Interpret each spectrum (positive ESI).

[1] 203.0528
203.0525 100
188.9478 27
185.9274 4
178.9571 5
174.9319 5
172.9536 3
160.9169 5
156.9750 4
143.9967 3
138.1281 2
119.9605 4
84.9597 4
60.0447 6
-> Best ion formula, uncertain: C6H12NaO6+. A better scan would help confirm this. It comes off at 0.8 min.

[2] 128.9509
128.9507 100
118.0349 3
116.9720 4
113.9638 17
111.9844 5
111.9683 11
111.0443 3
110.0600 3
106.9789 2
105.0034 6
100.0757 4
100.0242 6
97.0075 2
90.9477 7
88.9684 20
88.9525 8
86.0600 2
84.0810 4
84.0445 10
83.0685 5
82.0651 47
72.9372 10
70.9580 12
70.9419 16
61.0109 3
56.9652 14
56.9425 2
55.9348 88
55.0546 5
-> Probably not a sample metabolite as such: iron adduct ion, FeC2H3NO2+. Confidence 0.97. It comes off at 0.8 min.

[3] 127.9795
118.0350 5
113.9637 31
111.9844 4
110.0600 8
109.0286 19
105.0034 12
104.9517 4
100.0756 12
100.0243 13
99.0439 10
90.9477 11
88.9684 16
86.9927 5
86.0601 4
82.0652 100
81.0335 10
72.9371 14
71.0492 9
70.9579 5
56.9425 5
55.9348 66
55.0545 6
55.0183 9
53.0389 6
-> Probably not a sample metabolite as such: iron adduct ion, FeC3H6NO+. Confidence 0.97. It comes off at 0.8 min.

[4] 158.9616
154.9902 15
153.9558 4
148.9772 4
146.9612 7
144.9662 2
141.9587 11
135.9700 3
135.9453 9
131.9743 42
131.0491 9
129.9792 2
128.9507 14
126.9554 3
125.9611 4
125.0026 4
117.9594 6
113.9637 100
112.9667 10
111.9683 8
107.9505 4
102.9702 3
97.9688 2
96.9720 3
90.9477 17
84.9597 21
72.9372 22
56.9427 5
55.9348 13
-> Likely inorganic or metal-containing ion. Confidence 0.80. It comes off at 0.8 min.

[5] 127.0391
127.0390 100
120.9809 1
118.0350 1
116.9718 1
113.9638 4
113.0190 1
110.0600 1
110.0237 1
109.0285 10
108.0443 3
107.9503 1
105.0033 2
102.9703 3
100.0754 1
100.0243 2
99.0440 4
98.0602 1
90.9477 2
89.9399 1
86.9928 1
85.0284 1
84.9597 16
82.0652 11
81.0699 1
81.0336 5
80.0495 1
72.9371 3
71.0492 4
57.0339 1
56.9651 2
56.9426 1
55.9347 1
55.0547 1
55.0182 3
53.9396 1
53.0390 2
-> The ion is C6H7O3+. It comes off at 0.8 min.

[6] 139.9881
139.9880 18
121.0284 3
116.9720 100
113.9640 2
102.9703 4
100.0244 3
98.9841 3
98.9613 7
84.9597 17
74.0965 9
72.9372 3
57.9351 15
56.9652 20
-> Likely inorganic or metal-containing ion. Confidence 0.80. It comes off at 0.8 min.

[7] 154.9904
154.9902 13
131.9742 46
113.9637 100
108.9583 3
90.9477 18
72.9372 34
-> Likely inorganic or metal-containing ion. Confidence 0.80. It comes off at 0.9 min.

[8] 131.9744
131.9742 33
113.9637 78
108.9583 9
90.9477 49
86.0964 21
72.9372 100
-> Likely inorganic or metal-containing ion. Confidence 0.80. It comes off at 0.9 min.

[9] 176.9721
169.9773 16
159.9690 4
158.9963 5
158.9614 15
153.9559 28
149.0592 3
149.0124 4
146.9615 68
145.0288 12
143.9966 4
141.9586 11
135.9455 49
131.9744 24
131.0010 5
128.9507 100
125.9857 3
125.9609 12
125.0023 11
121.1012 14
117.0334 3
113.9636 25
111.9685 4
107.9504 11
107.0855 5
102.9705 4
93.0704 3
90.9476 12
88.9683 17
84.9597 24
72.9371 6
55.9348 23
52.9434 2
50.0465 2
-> Likely inorganic or metal-containing ion. Confidence 0.80. It comes off at 0.9 min.

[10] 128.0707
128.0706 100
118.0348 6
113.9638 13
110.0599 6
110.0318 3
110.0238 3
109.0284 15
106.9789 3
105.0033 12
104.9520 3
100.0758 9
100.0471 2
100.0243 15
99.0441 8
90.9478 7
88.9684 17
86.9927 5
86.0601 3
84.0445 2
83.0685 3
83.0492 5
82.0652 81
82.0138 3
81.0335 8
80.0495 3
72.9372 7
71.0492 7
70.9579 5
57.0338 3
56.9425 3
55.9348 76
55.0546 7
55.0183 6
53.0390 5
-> The ion is C6H10NO2+. It comes off at 0.9 min.

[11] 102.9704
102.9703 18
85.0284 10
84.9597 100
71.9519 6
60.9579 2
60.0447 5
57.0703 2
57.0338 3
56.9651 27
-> Neutral losses: H2O to 84.9597, CH2O2 to 56.9651. It comes off at 0.9 min.

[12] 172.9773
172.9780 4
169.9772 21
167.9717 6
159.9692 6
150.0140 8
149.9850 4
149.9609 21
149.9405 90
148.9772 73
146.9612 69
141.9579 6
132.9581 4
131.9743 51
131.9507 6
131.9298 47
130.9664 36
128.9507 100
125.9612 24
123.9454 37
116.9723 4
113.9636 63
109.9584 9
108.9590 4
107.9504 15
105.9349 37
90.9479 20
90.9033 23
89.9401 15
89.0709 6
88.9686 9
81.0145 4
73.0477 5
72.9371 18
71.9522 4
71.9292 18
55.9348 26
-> Likely inorganic or metal-containing ion. Confidence 0.80. It comes off at 0.9 min.

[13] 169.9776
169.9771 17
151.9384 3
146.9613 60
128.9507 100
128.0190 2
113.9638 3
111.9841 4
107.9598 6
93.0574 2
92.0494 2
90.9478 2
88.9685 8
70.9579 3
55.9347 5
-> Likely inorganic or metal-containing ion. Confidence 0.80. It comes off at 0.9 min.

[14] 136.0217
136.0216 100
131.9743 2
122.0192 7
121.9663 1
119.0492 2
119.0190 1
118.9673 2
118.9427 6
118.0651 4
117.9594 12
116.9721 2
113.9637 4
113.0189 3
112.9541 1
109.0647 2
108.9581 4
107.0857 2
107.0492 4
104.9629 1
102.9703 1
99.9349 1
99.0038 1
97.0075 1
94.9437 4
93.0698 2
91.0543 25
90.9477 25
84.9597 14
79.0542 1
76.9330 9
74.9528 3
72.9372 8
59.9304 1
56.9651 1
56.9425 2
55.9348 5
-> Likely inorganic or metal-containing ion. Confidence 0.80. It comes off at 0.9 min.

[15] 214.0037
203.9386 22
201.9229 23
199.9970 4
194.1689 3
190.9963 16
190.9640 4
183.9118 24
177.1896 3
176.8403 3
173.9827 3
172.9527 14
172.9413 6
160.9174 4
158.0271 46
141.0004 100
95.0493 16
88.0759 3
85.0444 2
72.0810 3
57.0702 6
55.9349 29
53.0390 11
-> Probably not a sample metabolite as such: iron adduct ion, FeC6H10N2O3+. Confidence 0.56. It comes off at 0.9 min.

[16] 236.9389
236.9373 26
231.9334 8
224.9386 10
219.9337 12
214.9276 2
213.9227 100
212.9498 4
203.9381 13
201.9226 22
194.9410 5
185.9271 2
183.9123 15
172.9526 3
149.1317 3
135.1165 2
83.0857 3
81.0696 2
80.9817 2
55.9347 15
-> Likely inorganic or metal-containing ion. Confidence 0.80. It comes off at 0.9 min.

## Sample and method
Acquired on: Q Exactive
Run details: method: LC-MS/MS, Q Exactive, DDA; run type: blank
Title: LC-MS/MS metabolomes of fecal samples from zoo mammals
Tags: Feces
